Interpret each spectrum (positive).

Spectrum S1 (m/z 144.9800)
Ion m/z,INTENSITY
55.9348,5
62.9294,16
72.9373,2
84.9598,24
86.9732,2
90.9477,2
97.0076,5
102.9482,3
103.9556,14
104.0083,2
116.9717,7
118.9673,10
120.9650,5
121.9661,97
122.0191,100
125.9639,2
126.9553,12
Reads as inorganic or metal-containing ion. (p = 0.80). Observed at 15.1 min.

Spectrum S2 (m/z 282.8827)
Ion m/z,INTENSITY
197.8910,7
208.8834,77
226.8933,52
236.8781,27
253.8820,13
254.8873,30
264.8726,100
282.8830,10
Reads as inorganic or metal-containing ion. (p = 0.80). Observed at 15.1 min.

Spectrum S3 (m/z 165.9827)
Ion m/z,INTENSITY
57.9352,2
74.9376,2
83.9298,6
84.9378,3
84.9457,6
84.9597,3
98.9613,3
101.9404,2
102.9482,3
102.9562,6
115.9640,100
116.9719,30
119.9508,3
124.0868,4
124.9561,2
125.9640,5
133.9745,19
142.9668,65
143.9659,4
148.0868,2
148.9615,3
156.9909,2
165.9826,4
Reads as inorganic or metal-containing ion. (p = 0.80). Observed at 14.0 min.

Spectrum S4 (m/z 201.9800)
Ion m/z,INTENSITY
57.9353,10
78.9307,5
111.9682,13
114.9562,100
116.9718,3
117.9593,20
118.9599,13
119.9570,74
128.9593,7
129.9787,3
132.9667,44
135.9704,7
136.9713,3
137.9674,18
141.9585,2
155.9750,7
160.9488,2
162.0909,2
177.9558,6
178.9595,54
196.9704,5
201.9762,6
Reads as inorganic or metal-containing ion. (p = 0.80). Observed at 14.0 min.

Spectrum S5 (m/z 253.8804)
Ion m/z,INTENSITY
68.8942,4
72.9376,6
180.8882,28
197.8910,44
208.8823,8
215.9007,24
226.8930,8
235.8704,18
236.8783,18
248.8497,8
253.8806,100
Reads as inorganic or metal-containing ion. (p = 0.80). Observed at 15.0 min.

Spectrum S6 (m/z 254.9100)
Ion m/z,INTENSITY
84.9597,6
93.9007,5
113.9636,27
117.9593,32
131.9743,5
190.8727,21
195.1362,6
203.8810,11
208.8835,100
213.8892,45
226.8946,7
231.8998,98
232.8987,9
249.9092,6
Reads as inorganic or metal-containing ion. (p = 0.80). Observed at 14.0 min.

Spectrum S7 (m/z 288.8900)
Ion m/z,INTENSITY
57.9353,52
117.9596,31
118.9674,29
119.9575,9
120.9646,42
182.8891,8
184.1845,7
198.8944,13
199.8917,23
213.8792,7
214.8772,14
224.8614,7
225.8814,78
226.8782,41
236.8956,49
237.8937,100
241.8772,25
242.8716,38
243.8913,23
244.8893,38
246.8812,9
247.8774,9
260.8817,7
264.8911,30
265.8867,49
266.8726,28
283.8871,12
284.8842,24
Reads as inorganic or metal-containing ion. (p = 0.80). Observed at 14.0 min.

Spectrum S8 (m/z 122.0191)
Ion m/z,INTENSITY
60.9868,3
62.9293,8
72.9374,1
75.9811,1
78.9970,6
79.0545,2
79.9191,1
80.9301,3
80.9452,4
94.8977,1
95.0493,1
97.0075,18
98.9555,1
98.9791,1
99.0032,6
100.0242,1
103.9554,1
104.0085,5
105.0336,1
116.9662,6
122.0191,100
Losses from the precursor: H2O to 104.0085. Observed at 15.4 min.

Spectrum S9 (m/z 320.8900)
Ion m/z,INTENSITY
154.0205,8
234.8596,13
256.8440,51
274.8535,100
Reads as inorganic or metal-containing ion. (p = 0.80). Observed at 14.1 min.

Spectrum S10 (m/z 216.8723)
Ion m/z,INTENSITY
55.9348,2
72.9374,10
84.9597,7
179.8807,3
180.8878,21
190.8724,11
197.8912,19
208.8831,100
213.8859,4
Reads as inorganic or metal-containing ion. (p = 0.80). Observed at 14.6 min.

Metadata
Mass spectrometer: Q Exactive
Run details: run type: blank
Title: ABX 3D Mouse Plates 22-28
Repository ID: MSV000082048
